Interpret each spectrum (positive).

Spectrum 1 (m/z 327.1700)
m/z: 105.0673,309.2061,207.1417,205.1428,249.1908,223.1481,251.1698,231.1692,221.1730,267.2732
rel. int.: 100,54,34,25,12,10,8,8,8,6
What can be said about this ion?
Ion formula probably C19H23N2O3+. Some main peaks are unassigned, so the spectrum may be mixed. Eluted at 13.9 min.

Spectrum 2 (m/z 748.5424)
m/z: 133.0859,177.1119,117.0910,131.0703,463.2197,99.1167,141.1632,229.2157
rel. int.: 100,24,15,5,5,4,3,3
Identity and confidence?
[M+NH4]+ of C36H74O14; a weak lead is CCCCCCCCCCOCCOCCOCCOCCOCCOCCOCCOCCOCCOCCOCCOCCOCCO or something close to it. Class: Organooxygen compounds. Eluted at 14.0 min.
Peak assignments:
117.0910 C6H13O2+
131.0703 C6H11O3+
133.0859 C6H13O3+
177.1119 C8H17O4+
Chance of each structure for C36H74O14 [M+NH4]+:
CCCCCCCCCCOCCOCCOCCOCCOCCOCCOCCOCCOCCOCCOCCOCCOCCO 0.66
not listed 0.34

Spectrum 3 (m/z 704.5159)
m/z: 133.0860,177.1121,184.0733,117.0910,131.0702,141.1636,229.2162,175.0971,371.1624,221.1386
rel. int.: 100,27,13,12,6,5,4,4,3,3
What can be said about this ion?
[M+NH4]+ of C34H70O13; a weak lead is CCCCCCCCCCOCCOCCOCCOCCOCCOCCOCCOCCOCCOCCOCCOCCO or something close to it. Class: Organooxygen compounds. Eluted at 14.1 min.
Peak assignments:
117.0910 C6H13O2+
131.0702 C6H11O3+
133.0860 C6H13O3+
141.1636 C10H21+
177.1121 C8H17O4+
184.0733 C9H12O4+•
229.2162 C14H29O2+
Chance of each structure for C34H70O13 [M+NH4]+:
CCCCCCCCCCOCCOCCOCCOCCOCCOCCOCCOCCOCCOCCOCCOCCO 0.55
not listed 0.45

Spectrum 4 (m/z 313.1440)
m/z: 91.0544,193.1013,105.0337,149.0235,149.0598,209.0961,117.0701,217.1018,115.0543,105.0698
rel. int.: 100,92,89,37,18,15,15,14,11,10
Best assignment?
Ion C19H21O4+, likely [M+H]+ of C19H20O4; structure open. Class: Benzene and substituted derivatives. Eluted at 14.2 min.
Peak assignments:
91.0544 C7H7+
105.0337 C7H5O+
105.0698 C8H9+
115.0543 C9H7+
117.0701 C9H9+
149.0235 C8H5O3+
149.0598 C9H9O2+
193.1013 C15H13+
209.0961 C15H13O+
217.1018 C17H13+ (C2H8O4 lost)

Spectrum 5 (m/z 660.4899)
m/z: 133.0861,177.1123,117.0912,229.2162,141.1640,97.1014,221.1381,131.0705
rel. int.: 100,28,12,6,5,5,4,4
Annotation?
[M+NH4]+ of C32H66O12; a weak lead is CCCCCCCCCCOCCOCCOCCOCCOCCOCCOCCOCCOCCOCCOCCO or something close to it. Class: Organooxygen compounds. Eluted at 14.3 min.
Peak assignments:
97.1014 C7H13+
117.0912 C6H13O2+
133.0861 C6H13O3+
141.1640 C10H21+
177.1123 C8H17O4+
229.2162 C14H29O2+
Chance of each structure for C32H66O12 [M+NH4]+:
CCCCCCCCCCOCCOCCOCCOCCOCCOCCOCCOCCOCCOCCOCCO 0.66
CC(C)CCCCCCCOCCOCCOCCOCCOCCOCCOCCOCCOCCOCCOCCO 0.03
not listed 0.31

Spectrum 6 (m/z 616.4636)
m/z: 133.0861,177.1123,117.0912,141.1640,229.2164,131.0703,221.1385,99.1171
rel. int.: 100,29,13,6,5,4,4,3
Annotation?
[M+NH4]+ of C30H62O11; a weak lead is CCCCCCCCCCOCCOCCOCCOCCOCCOCCOCCOCCOCCOCCO or something close to it. Class: Organooxygen compounds. Eluted at 14.5 min.
Peak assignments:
117.0912 C6H13O2+
131.0703 C6H11O3+
133.0861 C6H13O3+
141.1640 C10H21+
177.1123 C8H17O4+
229.2164 C14H29O2+
Chance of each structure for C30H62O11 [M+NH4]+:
CCCCCCCCCCOCCOCCOCCOCCOCCOCCOCCOCCOCCOCCO 0.59
not listed 0.41

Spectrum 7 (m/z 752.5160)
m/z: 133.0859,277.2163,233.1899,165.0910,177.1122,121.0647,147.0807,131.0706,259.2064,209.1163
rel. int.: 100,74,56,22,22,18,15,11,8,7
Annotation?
[M+NH4]+ of C38H70O13; a weak lead is CC(C)(C)CC(C)(C)c1ccc(OCCOCCOCCOCCOCCOCCOCCOCCOCCOCCOCCOCCO)cc1 or something close to it. Eluted at 14.6 min.
Peak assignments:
121.0647 C8H9O+
131.0706 C6H11O3+
133.0859 C6H13O3+
147.0807 C10H11O+
165.0910 C10H13O2+
177.1122 C8H17O4+
209.1163 C12H17O3+
233.1899 C16H25O+
259.2064 C18H27O+
277.2163 C18H29O2+
Chance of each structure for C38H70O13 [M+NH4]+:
CC(C)(C)CC(C)(C)c1ccc(OCCOCCOCCOCCOCCOCCOCCOCCOCCOCCOCCOCCO)cc1 0.42
CCCCCCCCc1ccc(OCCOCCOCCOCCOCCOCCOCCOCCOCCOCCOCCOCCO)cc1 0.17
not listed 0.41

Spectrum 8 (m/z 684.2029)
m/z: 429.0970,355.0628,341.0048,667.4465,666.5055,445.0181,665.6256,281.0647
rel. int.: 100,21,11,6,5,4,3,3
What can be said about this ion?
Likely siloxane background ion. A better scan would help confirm this. Eluted at 14.7 min.

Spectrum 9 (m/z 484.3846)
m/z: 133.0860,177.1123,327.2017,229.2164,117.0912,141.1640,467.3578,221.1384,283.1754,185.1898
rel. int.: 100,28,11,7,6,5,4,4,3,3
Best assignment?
[M+NH4]+ of C24H50O8; a weak lead is CCCCCCCCCCOCCOCCOCCOCCOCCOCCOCCO or something close to it. Class: Organooxygen compounds. Eluted at 15.3 min.
Peak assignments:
117.0912 C6H13O2+
133.0860 C6H13O3+
141.1640 C10H21+
177.1123 C8H17O4+
229.2164 C14H29O2+
327.2017 C14H31O8+
467.3578 C24H51O8+ (NH3 lost)
Chance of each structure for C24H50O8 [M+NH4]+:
CCCCCCCCCCOCCOCCOCCOCCOCCOCCOCCO 0.56
CC(C)CCCCCCCOCCOCCOCCOCCOCCOCCOCCO 0.04
not listed 0.40

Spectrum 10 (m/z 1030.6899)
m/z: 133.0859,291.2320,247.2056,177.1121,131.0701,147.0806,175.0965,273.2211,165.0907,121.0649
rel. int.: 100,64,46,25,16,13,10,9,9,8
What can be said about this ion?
[M+NH4]+ of C51H96O19; best candidate, uncertain: CCCCCCCCCc1ccc(OCCOCCOCCOCCOCCOCCOCCOCCOCCOCCOCCOCCOCCOCCOCCOCCOCCOCCO)cc1. Eluted at 15.8 min.
Peak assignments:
121.0649 C8H9O+
131.0701 C6H11O3+
133.0859 C6H13O3+
147.0806 C10H11O+
165.0907 C10H13O2+
175.0965 C8H15O4+
177.1121 C8H17O4+
247.2056 C17H27O+
273.2211 C19H29O+
291.2320 C19H31O2+
Chance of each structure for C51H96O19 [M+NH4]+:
CCCCCCCCCc1ccc(OCCOCCOCCOCCOCCOCCOCCOCCOCCOCCOCCOCCOCCOCCOCCOCCOCCOCCO)cc1 0.67
not listed 0.33

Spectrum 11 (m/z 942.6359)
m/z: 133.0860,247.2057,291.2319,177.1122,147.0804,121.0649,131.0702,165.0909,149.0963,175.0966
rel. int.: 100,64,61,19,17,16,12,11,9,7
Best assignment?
[M+NH4]+ of C47H88O17; a weak lead is CCCCCCCCCc1ccc(OCCOCCOCCOCCOCCOCCOCCOCCOCCOCCOCCOCCOCCOCCOCCOCCO)cc1 or something close to it. Eluted at 15.9 min.
Peak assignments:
121.0649 C8H9O+
131.0702 C6H11O3+
133.0860 C6H13O3+
147.0804 C10H11O+
149.0963 C10H13O+
165.0909 C10H13O2+
175.0966 C8H15O4+
177.1122 C8H17O4+
247.2057 C17H27O+
291.2319 C19H31O2+
Chance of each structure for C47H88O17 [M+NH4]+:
CCCCCCCCCc1ccc(OCCOCCOCCOCCOCCOCCOCCOCCOCCOCCOCCOCCOCCOCCOCCOCCO)cc1 0.19
CCCCCC(C)(CC)c1ccc(OCCOCCOCCOCCOCCOCCOCCOCCOCCOCCOCCOCCOCCOCCOCCOCCO)cc1 0.05
CCCCCCC(C)(C)c1ccc(OCCOCCOCCOCCOCCOCCOCCOCCOCCOCCOCCOCCOCCOCCOCCOCCO)cc1 0.04
CCCC(C)(CC(C)C)c1ccc(OCCOCCOCCOCCOCCOCCOCCOCCOCCOCCOCCOCCOCCOCCOCCOCCO)cc1 0.03
not listed 0.69

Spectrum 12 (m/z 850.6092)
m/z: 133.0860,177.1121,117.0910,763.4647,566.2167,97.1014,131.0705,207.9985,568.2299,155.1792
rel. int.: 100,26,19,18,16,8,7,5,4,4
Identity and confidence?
Ion C41H88NO16+, likely [M+NH4]+ of C41H84O16; structure open. Class: Organooxygen compounds. Eluted at 16.1 min.
Peak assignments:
97.1014 C7H13+
117.0910 C6H13O2+
131.0705 C6H11O3+
133.0860 C6H13O3+
177.1121 C8H17O4+
Chance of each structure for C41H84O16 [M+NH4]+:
CCCCCCCCCCCOCCOCCOCCOCCOCCOCCOCCOCCOCCOCCOCCOCCOCCOCCOCCO 0.43
CCCCOCCOCCOCCOCC(C)OCC(C)OCC(C)OCC(C)OCC(C)OCC(C)OCC(C)OCCOCCOCCOCCOCCO 0.03
not listed 0.54

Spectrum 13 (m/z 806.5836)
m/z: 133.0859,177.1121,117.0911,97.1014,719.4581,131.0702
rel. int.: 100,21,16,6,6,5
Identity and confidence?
Ion C39H84NO15+, likely [M+NH4]+ of C39H80O15; structure open. Eluted at 16.1 min.
Peak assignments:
97.1014 C7H13+
117.0911 C6H13O2+
131.0702 C6H11O3+
133.0859 C6H13O3+
177.1121 C8H17O4+
Chance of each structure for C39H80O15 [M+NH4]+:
CCCCCCCCCCCOCCOCCOCCOCCOCCOCCOCCOCCOCCOCCOCCOCCOCCOCCO 0.43
not listed 0.57

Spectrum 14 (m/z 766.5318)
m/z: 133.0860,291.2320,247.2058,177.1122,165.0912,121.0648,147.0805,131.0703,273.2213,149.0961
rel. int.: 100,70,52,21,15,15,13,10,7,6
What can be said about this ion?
[M+NH4]+ of C39H72O13; a weak lead is CCCCCCCCCc1ccc(OCCOCCOCCOCCOCCOCCOCCOCCOCCOCCOCCOCCO)cc1 or something close to it. Eluted at 16.3 min.
Peak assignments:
121.0648 C8H9O+
131.0703 C6H11O3+
133.0860 C6H13O3+
147.0805 C10H11O+
149.0961 C10H13O+
165.0912 C10H13O2+
177.1122 C8H17O4+
247.2058 C17H27O+
273.2213 C19H29O+
291.2320 C19H31O2+
Chance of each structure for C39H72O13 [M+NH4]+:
CCCCCCCCCc1ccc(OCCOCCOCCOCCOCCOCCOCCOCCOCCOCCOCCOCCO)cc1 0.23
CCC(C)CCC(CC)c1ccc(OCCOCCOCCOCCOCCOCCOCCOCCOCCOCCOCCOCCO)cc1 0.04
CCCCCCC(C)(C)c1ccc(OCCOCCOCCOCCOCCOCCOCCOCCOCCOCCOCCOCCO)cc1 0.03
not listed 0.70

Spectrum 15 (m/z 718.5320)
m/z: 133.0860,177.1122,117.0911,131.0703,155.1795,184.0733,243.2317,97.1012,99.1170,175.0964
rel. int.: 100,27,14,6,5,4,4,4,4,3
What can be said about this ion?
[M+NH4]+ of C35H72O13; a weak lead is CCCCCCCCCCCOCCOCCOCCOCCOCCOCCOCCOCCOCCOCCOCCOCCO or something close to it. Class: Organooxygen compounds. Eluted at 16.4 min.
Peak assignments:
117.0911 C6H13O2+
131.0703 C6H11O3+
133.0860 C6H13O3+
155.1795 C11H23+
177.1122 C8H17O4+
Chance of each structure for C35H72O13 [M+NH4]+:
CCCCCCCCCCCOCCOCCOCCOCCOCCOCCOCCOCCOCCOCCOCCOCCO 0.43
not listed 0.57

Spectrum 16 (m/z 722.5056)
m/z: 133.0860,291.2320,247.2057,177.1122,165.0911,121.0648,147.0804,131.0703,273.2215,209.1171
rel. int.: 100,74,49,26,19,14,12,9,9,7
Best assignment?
[M+NH4]+ of C37H68O12; a weak lead is CCCCCCCCCc1ccc(OCCOCCOCCOCCOCCOCCOCCOCCOCCOCCOCCO)cc1 or something close to it. Class: Phenol ethers. Eluted at 16.4 min.
Peak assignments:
121.0648 C8H9O+
131.0703 C6H11O3+
133.0860 C6H13O3+
147.0804 C10H11O+
165.0911 C10H13O2+
177.1122 C8H17O4+
209.1171 C12H17O3+
247.2057 C17H27O+
273.2215 C19H29O+
291.2320 C19H31O2+
Chance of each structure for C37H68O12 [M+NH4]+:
CCCCCCCCCc1ccc(OCCOCCOCCOCCOCCOCCOCCOCCOCCOCCOCCO)cc1 0.29
CCCCCCC(C)(C)c1ccc(OCCOCCOCCOCCOCCOCCOCCOCCOCCOCCOCCO)cc1 0.05
CCC(C)CCC(CC)c1ccc(OCCOCCOCCOCCOCCOCCOCCOCCOCCOCCOCCO)cc1 0.05
CCCCCC(C)(CC)c1ccc(OCCOCCOCCOCCOCCOCCOCCOCCOCCOCCOCCO)cc1 0.04
not listed 0.57

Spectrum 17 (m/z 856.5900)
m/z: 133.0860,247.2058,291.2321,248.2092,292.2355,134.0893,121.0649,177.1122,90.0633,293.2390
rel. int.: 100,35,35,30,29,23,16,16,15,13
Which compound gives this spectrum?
Ion formula probably C43H84NO15+. The selected precursor is its M+2 isotope peak. Eluted at 16.4 min.

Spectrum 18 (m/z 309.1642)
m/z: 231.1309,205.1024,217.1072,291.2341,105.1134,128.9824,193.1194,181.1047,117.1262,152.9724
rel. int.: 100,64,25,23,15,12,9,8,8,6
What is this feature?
The ion is C24H21+. A better scan would help confirm this. Some main peaks are unassigned, so the spectrum may be mixed. Eluted at 16.6 min.

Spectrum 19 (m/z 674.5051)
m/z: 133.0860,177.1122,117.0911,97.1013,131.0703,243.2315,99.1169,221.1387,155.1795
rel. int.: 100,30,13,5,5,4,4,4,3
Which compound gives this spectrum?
[M+NH4]+ of C33H68O12; a weak lead is CCCCCCCCCCCOCCOCCOCCOCCOCCOCCOCCOCCOCCOCCOCCO or something close to it. Class: Organooxygen compounds. Eluted at 16.7 min.
Peak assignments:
97.1013 C7H13+
117.0911 C6H13O2+
131.0703 C6H11O3+
133.0860 C6H13O3+
177.1122 C8H17O4+
243.2315 C15H31O2+
Chance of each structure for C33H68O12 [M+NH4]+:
CCCCCCCCCCCOCCOCCOCCOCCOCCOCCOCCOCCOCCOCCOCCO 0.51
not listed 0.49

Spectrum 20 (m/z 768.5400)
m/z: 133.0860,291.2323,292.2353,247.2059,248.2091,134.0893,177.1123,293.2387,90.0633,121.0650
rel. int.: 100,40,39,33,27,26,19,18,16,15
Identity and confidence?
Ion formula probably C39H76NO13+. The selected precursor is its M+2 isotope peak. Eluted at 16.8 min.

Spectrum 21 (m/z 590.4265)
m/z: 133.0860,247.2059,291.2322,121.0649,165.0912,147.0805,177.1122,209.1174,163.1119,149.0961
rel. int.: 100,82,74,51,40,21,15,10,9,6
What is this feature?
[M+NH4]+ of C31H56O9; a weak lead is CCCCCCCCCc1ccc(OCCOCCOCCOCCOCCOCCOCCOCCO)cc1 or something close to it. Eluted at 17.2 min.
Peak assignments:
121.0649 C8H9O+
147.0805 C10H11O+
149.0961 C10H13O+
163.1119 C11H15O+
165.0912 C10H13O2+
209.1174 C12H17O3+
247.2059 C17H27O+
291.2322 C19H31O2+
Chance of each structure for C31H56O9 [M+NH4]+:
CCCCCCCCCc1ccc(OCCOCCOCCOCCOCCOCCOCCOCCO)cc1 0.17
CCCCCCC(C)(C)c1ccc(OCCOCCOCCOCCOCCOCCOCCOCCO)cc1 0.06
CCC(C)CCC(CC)c1ccc(OCCOCCOCCOCCOCCOCCOCCOCCO)cc1 0.04
CCCCC(CCCC)c1ccc(OCCOCCOCCOCCOCCOCCOCCOCCO)cc1 0.04
CCCCCC(C)(CC)c1ccc(OCCOCCOCCOCCOCCOCCOCCOCCO)cc1 0.03
not listed 0.66

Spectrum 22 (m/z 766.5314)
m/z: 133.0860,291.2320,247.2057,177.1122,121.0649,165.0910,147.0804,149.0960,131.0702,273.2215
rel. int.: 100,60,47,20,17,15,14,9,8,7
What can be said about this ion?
[M+NH4]+ of C39H72O13; a weak lead is CCCCCCCCCc1ccc(OCCOCCOCCOCCOCCOCCOCCOCCOCCOCCOCCOCCO)cc1 or something close to it. Eluted at 17.3 min.
Peak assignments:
121.0649 C8H9O+
131.0702 C6H11O3+
133.0860 C6H13O3+
147.0804 C10H11O+
149.0960 C10H13O+
165.0910 C10H13O2+
177.1122 C8H17O4+
247.2057 C17H27O+
273.2215 C19H29O+
291.2320 C19H31O2+
Chance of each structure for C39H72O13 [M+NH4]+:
CCCCCCCCCc1ccc(OCCOCCOCCOCCOCCOCCOCCOCCOCCOCCOCCOCCO)cc1 0.20
CCC(C)CCC(CC)c1ccc(OCCOCCOCCOCCOCCOCCOCCOCCOCCOCCOCCOCCO)cc1 0.04
CCCCCCC(C)(C)c1ccc(OCCOCCOCCOCCOCCOCCOCCOCCOCCOCCOCCOCCO)cc1 0.03
not listed 0.73

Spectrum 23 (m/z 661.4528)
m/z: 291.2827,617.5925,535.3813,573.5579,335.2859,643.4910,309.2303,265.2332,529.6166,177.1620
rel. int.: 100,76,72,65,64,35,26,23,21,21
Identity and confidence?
Ion formula probably C35H65O11+. A better scan would help confirm this. Some main peaks are unassigned, so the spectrum may be mixed. Eluted at 17.3 min.

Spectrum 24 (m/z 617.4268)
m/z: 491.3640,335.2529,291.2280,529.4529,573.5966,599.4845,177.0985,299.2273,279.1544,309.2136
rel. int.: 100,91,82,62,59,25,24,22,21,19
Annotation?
The ion is C33H61O10+. A better scan would help confirm this. Some main peaks are unassigned, so the spectrum may be mixed. Eluted at 17.5 min.

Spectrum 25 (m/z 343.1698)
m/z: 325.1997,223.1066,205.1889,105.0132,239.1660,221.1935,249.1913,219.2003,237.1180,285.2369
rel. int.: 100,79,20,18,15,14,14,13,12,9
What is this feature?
Ion formula probably C24H23O2+. A better scan would help confirm this. Some main peaks are unassigned, so the spectrum may be mixed. Eluted at 17.6 min.

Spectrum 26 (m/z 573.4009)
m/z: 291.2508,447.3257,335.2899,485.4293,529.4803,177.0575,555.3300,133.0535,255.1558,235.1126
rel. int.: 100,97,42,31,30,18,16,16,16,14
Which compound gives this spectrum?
Ion formula probably C31H57O9+. A better scan would help confirm this. Some main peaks are unassigned, so the spectrum may be mixed. Eluted at 17.8 min.

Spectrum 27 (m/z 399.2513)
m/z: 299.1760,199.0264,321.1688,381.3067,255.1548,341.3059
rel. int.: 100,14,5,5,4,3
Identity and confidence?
[M+H]+ of C18H39O7P, probably Tri(butoxyethyl)phosphate, CCCCOCCOP(=O)(OCCOCCCC)OCCOCCCC. Class: Organic phosphoric acids and derivatives. A better scan would help confirm this. Eluted at 17.8 min.
Peak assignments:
299.1760 C16H28O3P+
Chance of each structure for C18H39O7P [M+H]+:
Tri(butoxyethyl)phosphate, CCCCOCCOP(=O)(OCCOCCCC)OCCOCCCC 0.85
not listed 0.15

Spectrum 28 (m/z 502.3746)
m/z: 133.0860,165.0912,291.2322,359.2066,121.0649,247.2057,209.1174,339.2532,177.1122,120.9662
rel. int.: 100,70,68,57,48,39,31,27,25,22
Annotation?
[M+NH4]+ of C27H48O7; a weak lead is CCCCCCCCCc1ccc(OCCOCCOCCOCCOCCOCCO)cc1 or something close to it. Class: Benzene and substituted derivatives. Eluted at 17.9 min.
Peak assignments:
121.0649 C8H9O+
165.0912 C10H13O2+
209.1174 C12H17O3+
247.2057 C17H27O+
339.2532 C20H35O4+
359.2066 C18H31O7+
Chance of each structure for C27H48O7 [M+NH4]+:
CCCCCCCCCc1ccc(OCCOCCOCCOCCOCCOCCO)cc1 0.28
CCCCCCC(C)(C)c1ccc(OCCOCCOCCOCCOCCOCCO)cc1 0.28
CCC(C)CCC(CC)c1ccc(OCCOCCOCCOCCOCCOCCO)cc1 0.04
not listed 0.40

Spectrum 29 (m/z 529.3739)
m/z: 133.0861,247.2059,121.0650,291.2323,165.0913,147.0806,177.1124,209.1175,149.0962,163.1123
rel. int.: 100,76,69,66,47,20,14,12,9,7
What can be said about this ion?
[M+H]+ of C29H52O8; a weak lead is CCCCCCCCCc1ccc(OCCOCCOCCOCCOCCOCCOCCO)cc1 or something close to it. Eluted at 18.1 min.
Peak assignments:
121.0650 C8H9O+
147.0806 C10H11O+
149.0962 C10H13O+
163.1123 C11H15O+
165.0913 C10H13O2+
209.1175 C12H17O3+
247.2059 C17H27O+
291.2323 C19H31O2+
Chance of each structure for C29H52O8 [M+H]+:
CCCCCCCCCc1ccc(OCCOCCOCCOCCOCCOCCOCCO)cc1 0.38
CCCCCCC(C)(C)c1ccc(OCCOCCOCCOCCOCCOCCOCCO)cc1 0.07
CCCCCCCCCc1ccccc1OCCOCCOCCOCCOCCOCCOCCO 0.05
not listed 0.50

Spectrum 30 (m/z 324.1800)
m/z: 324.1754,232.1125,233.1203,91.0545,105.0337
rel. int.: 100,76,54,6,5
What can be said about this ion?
Low-mass fragments fit 91.0545 C7H7+. Tentative formulas, best first: C17H26NO5+, score 0.19. Eluted at 18.1 min.

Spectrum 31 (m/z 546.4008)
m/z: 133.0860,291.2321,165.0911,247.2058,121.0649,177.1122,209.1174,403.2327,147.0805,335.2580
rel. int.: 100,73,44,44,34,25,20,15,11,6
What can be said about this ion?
[M+NH4]+ of C29H52O8; a weak lead is CCCCCCCCCc1ccc(OCCOCCOCCOCCOCCOCCOCCO)cc1 or something close to it. Eluted at 18.4 min.
Peak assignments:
121.0649 C8H9O+
147.0805 C10H11O+
165.0911 C10H13O2+
209.1174 C12H17O3+
247.2058 C17H27O+
291.2321 C19H31O2+
403.2327 C20H35O8+
Chance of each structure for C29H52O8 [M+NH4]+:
CCCCCCCCCc1ccc(OCCOCCOCCOCCOCCOCCOCCO)cc1 0.11
CCCCCCC(C)(C)c1ccc(OCCOCCOCCOCCOCCOCCOCCO)cc1 0.11
not listed 0.78

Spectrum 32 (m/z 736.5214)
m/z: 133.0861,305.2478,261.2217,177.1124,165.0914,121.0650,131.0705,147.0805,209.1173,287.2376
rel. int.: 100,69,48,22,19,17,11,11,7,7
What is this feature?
Ion C38H74NO12+, likely [M+NH4]+ of C38H70O12; structure open. Eluted at 18.4 min.
Peak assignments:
121.0650 C8H9O+
131.0705 C6H11O3+
133.0861 C6H13O3+
147.0805 C10H11O+
165.0914 C10H13O2+
177.1124 C8H17O4+
209.1173 C12H17O3+
261.2217 C18H29O+
287.2376 C20H31O+
305.2478 C20H33O2+
Chance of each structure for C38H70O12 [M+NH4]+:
CCCCCCCCCCc1ccc(OCCOCCOCCOCCOCCOCCOCCOCCOCCOCCOCCO)cc1 (in silico) 0.21
not listed 0.79

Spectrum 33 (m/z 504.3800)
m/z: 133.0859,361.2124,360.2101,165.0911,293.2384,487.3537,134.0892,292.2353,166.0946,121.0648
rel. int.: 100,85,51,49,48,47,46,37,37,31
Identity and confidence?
Precursor loses NH3 to 487.3537. Eluted at 18.5 min.

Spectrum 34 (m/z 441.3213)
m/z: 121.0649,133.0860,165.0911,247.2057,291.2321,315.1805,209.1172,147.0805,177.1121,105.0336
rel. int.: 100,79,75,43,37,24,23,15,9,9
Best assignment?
[M+H]+ of C25H44O6; a weak lead is CCCCCCCCCc1ccc(OCCOCCOCCOCCOCCO)cc1 or something close to it. Eluted at 18.7 min.
Peak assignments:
105.0336 C7H5O+
121.0649 C8H9O+
147.0805 C10H11O+
165.0911 C10H13O2+
209.1172 C12H17O3+
247.2057 C17H27O+
291.2321 C19H31O2+
315.1805 C16H27O6+
Chance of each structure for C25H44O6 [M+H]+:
CCCCCCCCCc1ccc(OCCOCCOCCOCCOCCO)cc1 0.21
CCCCCCC(C)(C)c1ccc(OCCOCCOCCOCCOCCO)cc1 0.09
CCC(C)CCC(CC)c1ccc(OCCOCCOCCOCCOCCO)cc1 0.04
not listed 0.66

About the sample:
Source: Homo sapiens
MS platform: LTQ Orbitrap Velos
Study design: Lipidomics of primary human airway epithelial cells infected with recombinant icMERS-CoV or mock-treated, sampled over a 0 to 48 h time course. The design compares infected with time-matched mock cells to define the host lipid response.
Preparation in this study: MPLEx chloroform/methanol extraction of cells; lipid (organic) phase dried and analysed by reversed-phase LC-MS/MS on LTQ Orbitrap Velos, positive mode, HSS T3 column.
Treatment: icMERS-CoV infection
Method: lipidomics, positive mode, LC-MS/MS, LTQ Orbitrap Velos
Time: 12 h
Material: primary human airway epithelial cells
Extract: MPLEx chloroform/methanol, lipid phase
Study: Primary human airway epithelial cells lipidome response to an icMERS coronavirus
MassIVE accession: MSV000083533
